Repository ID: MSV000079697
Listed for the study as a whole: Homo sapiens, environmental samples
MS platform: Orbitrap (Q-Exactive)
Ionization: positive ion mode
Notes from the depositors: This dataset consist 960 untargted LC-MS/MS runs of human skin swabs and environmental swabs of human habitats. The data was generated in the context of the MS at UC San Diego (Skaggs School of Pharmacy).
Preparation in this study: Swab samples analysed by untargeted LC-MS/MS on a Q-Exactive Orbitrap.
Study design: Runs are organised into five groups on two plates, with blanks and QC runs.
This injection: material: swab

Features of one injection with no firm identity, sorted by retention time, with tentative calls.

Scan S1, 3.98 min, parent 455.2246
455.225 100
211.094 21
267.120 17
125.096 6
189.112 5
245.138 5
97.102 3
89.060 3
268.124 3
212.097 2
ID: Ion formula probably C21H36NaO9+.
Peaks: 89.060: C4H9O2+; 97.102: C7H13+; 125.096: C8H13O+; 189.112: C9H17O4+; 211.094: C9H16NaO4+; 245.138: C12H21O5+; 267.120: C12H20NaO5+; 455.225: C21H36NaO9+ precursor

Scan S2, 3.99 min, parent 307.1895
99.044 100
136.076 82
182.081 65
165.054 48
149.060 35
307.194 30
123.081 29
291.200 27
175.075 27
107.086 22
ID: Ion formula probably C18H27O4+. Confidence 0.63.
Peaks: 99.044: C5H7O2+; 107.086: C8H11+; 123.081: C8H11O+; 149.060: C9H9O2+; 165.054: C9H9O3+; 175.075: C11H11O2+; 307.194: C18H27O4+ precursor

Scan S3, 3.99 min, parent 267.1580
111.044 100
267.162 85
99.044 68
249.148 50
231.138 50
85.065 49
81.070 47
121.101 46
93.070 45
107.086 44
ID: Neutral losses: H2O to 249.148, 2 H2O to 231.138, C6H10O4 to 121.101. Candidate ion formulas, none certain: C15H23O4+ (score 0.83, explains 100%). If C15H23O4+: fragments: 249.148 C15H21O3+, 231.138 C15H19O2+, 121.101 C9H13+, 111.044 C6H7O2+, 107.086 C8H11+, 99.044 C5H7O2+, 93.070 C7H9+, 85.065 C5H9O+, 81.070 C6H9+. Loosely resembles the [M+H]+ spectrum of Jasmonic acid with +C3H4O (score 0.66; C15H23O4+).
